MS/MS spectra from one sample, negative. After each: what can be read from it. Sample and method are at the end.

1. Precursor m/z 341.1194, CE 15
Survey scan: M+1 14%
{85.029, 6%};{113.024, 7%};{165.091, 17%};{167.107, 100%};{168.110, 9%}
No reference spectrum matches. No confident formula. tR 388 s.

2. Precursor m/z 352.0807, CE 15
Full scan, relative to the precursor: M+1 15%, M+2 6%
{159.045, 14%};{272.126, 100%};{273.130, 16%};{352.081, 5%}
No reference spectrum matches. Ranked ion formulas (unconfirmed): C11H18N3O8S- (score 0.24, explains 81%). Neutral losses: SO3 to 272.126. tR 389 s.

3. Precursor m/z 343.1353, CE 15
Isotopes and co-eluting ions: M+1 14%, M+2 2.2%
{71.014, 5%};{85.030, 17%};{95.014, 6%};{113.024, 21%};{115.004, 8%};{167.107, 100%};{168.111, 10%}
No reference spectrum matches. Ranked ion formulas (unconfirmed): C11H23N2O10- (score 0.42, explains 80%). tR 391 s.

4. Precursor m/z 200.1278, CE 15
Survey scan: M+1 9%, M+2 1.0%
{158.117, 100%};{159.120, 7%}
Ion formula C10H18NO3-; adduct and structure open. A better scan would help confirm this. tR 392 s.

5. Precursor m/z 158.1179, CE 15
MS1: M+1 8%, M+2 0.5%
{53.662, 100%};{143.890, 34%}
Ion formula C8H16NO2-; adduct and structure open. May be an in-source fragment. Much of the strong signal is not assigned to this ion. tR 392 s.

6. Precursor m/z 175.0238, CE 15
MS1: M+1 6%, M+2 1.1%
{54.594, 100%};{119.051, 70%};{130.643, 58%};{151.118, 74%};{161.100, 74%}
Ion formula C6H7O6-; adduct and structure open. A better scan would help confirm this. Much of the strong signal is not assigned to this ion. tR 395 s.

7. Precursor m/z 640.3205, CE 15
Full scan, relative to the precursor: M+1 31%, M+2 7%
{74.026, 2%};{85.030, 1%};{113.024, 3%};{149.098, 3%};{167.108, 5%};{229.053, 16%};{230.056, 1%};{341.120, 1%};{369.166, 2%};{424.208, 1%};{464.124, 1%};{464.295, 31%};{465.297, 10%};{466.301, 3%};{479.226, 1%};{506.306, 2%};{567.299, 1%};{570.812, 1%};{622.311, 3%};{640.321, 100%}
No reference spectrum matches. Ranked ion formulas (unconfirmed): C32H51NO10P- (score 0.40, explains 94%). tR 397 s.

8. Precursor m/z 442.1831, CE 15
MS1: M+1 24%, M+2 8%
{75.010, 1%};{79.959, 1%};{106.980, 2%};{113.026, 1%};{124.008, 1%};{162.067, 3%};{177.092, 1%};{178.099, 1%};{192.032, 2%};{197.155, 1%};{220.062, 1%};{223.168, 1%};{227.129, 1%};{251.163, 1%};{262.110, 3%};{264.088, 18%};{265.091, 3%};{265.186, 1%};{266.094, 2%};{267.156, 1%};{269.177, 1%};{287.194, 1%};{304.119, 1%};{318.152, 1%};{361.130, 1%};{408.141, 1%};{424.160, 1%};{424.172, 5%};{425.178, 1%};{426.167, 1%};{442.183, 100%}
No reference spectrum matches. Ranked ion formulas (unconfirmed): C19H28N3O9- (score 0.66, explains 88%); C20H32N3O4S2- (score 0.31, explains 96%). Top candidate: [M-H]- of C19H29N3O9. Neutral losses: H2O to 424.172. tR 398 s.

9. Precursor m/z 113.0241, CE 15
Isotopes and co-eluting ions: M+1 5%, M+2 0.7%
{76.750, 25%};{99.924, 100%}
Ion formula C5H5O3-; adduct and structure open. A better scan would help confirm this. Much of the strong signal is not assigned to this ion. tR 398 s.

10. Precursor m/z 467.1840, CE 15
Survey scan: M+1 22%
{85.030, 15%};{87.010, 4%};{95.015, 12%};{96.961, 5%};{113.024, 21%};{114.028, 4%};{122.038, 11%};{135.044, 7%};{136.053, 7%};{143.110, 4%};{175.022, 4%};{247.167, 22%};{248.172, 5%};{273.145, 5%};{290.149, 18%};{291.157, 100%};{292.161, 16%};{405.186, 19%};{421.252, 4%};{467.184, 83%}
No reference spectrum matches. Ranked ion formulas (unconfirmed): C22H31N2O7S- (score 0.16, explains 87%). tR 401 s.

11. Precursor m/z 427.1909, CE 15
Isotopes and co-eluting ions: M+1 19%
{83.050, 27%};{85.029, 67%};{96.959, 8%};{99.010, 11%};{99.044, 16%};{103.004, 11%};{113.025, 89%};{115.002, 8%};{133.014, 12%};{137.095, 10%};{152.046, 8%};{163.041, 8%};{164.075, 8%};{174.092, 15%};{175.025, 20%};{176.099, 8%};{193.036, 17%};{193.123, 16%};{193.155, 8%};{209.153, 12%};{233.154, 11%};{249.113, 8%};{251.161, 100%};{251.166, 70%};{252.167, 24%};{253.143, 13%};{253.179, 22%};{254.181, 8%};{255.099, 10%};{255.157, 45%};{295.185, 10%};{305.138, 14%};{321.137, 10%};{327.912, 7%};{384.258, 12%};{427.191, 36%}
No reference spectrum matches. No confident formula. Neutral losses: C6H8O6 to 251.161. tR 405 s.

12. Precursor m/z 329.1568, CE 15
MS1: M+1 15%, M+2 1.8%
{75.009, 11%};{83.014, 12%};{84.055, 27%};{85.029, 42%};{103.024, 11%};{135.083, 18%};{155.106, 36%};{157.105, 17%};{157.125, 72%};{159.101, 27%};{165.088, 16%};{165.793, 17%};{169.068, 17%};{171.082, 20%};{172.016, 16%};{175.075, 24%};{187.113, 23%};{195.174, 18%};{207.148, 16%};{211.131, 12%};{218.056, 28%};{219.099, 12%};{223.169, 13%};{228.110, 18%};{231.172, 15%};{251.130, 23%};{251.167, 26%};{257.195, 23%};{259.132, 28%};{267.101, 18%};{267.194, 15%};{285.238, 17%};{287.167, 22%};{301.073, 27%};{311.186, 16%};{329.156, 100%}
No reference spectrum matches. No confident formula. tR 406 s.

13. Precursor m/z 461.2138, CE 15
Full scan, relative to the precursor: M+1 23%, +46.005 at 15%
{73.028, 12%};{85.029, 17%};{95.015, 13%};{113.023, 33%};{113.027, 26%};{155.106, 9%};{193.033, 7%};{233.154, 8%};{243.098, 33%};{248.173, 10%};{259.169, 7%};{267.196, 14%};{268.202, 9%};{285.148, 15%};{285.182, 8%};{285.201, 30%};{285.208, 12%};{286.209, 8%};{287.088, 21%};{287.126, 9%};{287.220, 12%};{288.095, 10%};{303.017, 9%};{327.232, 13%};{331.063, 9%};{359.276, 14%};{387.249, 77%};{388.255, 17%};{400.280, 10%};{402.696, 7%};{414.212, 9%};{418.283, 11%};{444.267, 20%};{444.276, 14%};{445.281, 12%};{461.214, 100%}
Tentative composition C25H33O8-. A better scan would help confirm this. tR 407 s.

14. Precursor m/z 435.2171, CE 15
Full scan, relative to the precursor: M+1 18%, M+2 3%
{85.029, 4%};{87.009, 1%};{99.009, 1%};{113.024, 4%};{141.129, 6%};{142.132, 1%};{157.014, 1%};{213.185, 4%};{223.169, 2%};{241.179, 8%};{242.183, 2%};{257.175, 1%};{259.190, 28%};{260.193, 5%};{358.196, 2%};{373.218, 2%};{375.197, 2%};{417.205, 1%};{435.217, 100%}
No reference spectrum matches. No confident formula. tR 408 s.

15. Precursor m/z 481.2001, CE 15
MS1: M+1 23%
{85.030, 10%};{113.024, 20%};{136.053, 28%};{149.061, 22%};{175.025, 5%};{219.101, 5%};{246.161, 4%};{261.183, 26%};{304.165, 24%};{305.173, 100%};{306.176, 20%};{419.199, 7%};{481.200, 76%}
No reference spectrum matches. Ranked ion formulas (unconfirmed): C26H29N2O7- (score 0.27, explains 97%); C23H33N2O7S- (score 0.09, explains 100%). tR 409 s.

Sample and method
Instrument: Waters SYNAPT G2-S
